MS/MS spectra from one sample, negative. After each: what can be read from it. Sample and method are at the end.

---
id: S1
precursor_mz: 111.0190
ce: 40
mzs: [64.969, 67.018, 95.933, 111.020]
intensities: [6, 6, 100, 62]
Composition C4H3N2O2-; not identified further. Possibly formed in the source. The spectrum may be mixed. RT = 1.8 min

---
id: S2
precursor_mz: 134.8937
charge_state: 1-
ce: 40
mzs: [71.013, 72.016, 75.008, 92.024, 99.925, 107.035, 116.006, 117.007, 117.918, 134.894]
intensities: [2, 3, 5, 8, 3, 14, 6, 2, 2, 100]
No confident formula. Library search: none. RT = 1.8 min

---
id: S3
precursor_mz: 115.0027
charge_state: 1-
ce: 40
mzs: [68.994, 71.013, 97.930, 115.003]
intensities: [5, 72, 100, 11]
Composition C4H3O4-; not identified further. A better scan would help confirm this. RT = 1.8 min

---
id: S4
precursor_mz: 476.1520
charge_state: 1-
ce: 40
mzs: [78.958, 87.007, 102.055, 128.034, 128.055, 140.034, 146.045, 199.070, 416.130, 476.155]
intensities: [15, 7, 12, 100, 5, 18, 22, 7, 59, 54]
Mass differences fit C2H4O2 to 416.130. By mass alone: 140.034 C6H6NO3-, 128.034 C5H6NO3-, 102.055 C4H8NO2-, 87.007 C3H3O3-. No confident formula. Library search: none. RT = 1.8 min

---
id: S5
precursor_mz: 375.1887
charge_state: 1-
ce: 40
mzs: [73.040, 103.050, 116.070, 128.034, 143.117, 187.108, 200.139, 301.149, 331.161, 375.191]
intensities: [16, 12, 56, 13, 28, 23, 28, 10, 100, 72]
By mass alone: 128.034 C5H6NO3-, 116.070 C5H10NO2-, 73.040 C2H5N2O-. Tentative formulas, best first: C15H27N4O7- (97% of fragment height). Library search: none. RT = 1.8 min

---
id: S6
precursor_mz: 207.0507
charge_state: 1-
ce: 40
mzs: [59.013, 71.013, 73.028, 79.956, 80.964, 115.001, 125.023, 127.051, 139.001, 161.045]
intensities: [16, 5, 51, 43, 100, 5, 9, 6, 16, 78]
Composition C7H11O7-; not identified further. RT = 1.8 min

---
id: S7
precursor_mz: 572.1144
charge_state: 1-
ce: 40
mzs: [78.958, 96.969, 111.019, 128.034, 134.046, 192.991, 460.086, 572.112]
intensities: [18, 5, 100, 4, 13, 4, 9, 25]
Tentatively Uridylyladenosine, Nc1ncnc2c1ncn2C1OC(COP(=O)(O)OC2C(CO)OC(n3ccc(=O)[nH]c3=O)C2O)C(O)C1O or a related isomer (C19H24N7O12P, [M-H]-). Confidence 0.52. RT = 1.9 min.
Peak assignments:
  78.958 O3P-
  96.969 H2O4P-
  111.019 C4H3N2O2-
  128.034 C5H6NO3-
  572.112 C19H23N7O12P- (precursor)
Possible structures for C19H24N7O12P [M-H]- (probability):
  Nc1ncnc2c1ncn2C1OC(CO)C(OP(=O)(O)OCC2OC(n3ccc(=O)[nH]c3=O)C(O)C2O)C1O (0.18)
  Uridylyladenosine, Nc1ncnc2c1ncn2C1OC(COP(=O)(O)OC2C(CO)OC(n3ccc(=O)[nH]c3=O)C2O)C(O)C1O (0.16)
  Nc1ncnc2c1ncn2C1OC(COP(=O)(O)OC2C(O)C(CO)OC2n2ccc(O)nc2=O)C(O)C1O (0.08)
  something else (0.58)

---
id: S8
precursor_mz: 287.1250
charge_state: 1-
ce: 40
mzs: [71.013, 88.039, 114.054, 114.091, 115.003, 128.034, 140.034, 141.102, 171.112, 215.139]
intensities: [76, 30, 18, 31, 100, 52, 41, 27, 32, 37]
Tentative formulas, best first: C12H19N2O6- (90% of fragment height). Assuming C12H19N2O6-: peaks explained: 215.139 C10H19N2O3-, 171.112 C8H15N2O2-, 141.102 C7H13N2O-, 140.034 C6H6NO3-, 128.034 C5H6NO3-, 115.003 C4H3O4-, 114.091 C6H12NO-, 114.054 C5H8NO2-, 88.039 C3H6NO2-, 71.013 C3H3O2-. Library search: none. RT = 1.9 min
